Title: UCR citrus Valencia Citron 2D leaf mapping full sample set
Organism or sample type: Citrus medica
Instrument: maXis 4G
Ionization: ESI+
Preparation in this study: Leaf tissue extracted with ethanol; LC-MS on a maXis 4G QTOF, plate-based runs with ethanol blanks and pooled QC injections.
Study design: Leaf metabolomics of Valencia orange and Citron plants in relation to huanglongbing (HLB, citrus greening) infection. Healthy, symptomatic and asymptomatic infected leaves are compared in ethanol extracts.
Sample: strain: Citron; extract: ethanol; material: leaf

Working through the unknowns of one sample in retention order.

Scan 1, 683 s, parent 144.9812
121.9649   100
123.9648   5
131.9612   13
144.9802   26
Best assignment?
Reads as inorganic or metal-containing ion. (p = 0.80)

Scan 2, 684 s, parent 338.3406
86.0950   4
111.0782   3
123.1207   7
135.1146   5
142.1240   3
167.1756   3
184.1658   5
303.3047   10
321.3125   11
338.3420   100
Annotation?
Probably FA 22:1 amide, C22H43NO, as [M+H]+.

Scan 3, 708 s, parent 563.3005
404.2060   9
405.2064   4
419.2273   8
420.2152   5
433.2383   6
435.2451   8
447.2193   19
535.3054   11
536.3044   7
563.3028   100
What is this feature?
Mass differences fit CO to 535.3054. Formula: undetermined. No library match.

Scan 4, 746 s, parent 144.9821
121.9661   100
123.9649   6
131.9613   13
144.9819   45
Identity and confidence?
Reads as inorganic or metal-containing ion. (p = 0.80)

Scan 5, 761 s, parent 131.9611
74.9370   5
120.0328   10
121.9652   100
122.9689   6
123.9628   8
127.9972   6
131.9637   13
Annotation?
Reads as inorganic or metal-containing ion. A better scan would help confirm this. (p = 0.78)

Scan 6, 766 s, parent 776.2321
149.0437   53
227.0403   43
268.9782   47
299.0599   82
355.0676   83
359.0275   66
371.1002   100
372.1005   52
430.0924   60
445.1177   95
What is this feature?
Reads as siloxane background ion. A better scan would help confirm this. (p = 0.93)

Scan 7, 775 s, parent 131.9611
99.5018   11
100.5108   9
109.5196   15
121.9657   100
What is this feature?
Reads as inorganic or metal-containing ion. A better scan would help confirm this. (p = 0.73)

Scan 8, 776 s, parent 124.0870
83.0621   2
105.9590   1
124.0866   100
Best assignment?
Tentative composition C6H10N3+. A better scan would help confirm this.

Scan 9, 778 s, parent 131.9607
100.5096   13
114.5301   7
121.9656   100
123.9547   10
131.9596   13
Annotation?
Reads as inorganic or metal-containing ion. A better scan would help confirm this. (p = 0.77)

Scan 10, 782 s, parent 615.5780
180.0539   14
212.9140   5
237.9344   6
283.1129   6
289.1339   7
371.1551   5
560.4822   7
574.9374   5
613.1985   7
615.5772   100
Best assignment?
The ion is C38H76N2NaO2+. Another ion of the same compound would help confirm this.

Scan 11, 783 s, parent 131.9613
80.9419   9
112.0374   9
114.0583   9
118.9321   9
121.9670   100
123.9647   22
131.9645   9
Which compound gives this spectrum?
Reads as inorganic or metal-containing ion. (p = 0.80)

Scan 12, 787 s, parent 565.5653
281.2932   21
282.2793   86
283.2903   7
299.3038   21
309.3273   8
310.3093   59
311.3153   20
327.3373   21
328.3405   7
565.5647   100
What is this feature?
Likely N-[2-(hexadecanoylamino)ethyl]octadecanamide, CCCCCCCCCCCCCCCCCC(=O)NCCNC(=O)CCCCCCCCCCCCCCC or a close isomer (C36H72N2O2, [M+H]+). (p = 0.71).
Candidates for C36H72N2O2 [M+H]+, with the chance of each: N-[2-(hexadecanoylamino)ethyl]octadecanamide, CCCCCCCCCCCCCCCCCC(=O)NCCNC(=O)CCCCCCCCCCCCCCC (0.71); something else (0.29)
Peaks: 281.2932: C18H37N2+; 282.2793: C18H36NO+; 299.3038: C18H39N2O+; 309.3273: C20H41N2+; 310.3093: C20H40NO+; 327.3373: C20H43N2O+; 565.5647: C36H73N2O2+ (precursor)

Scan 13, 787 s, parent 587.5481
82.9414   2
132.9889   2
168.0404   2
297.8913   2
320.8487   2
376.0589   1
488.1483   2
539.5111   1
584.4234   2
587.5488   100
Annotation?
The ion is C36H72N2NaO2+. Another ion of the same compound would help confirm this.

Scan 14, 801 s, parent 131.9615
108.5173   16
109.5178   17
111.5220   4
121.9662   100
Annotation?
Reads as inorganic or metal-containing ion. A better scan would help confirm this. (p = 0.66)

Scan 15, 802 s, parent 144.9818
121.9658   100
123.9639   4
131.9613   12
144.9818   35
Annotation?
Reads as inorganic or metal-containing ion. (p = 0.80)
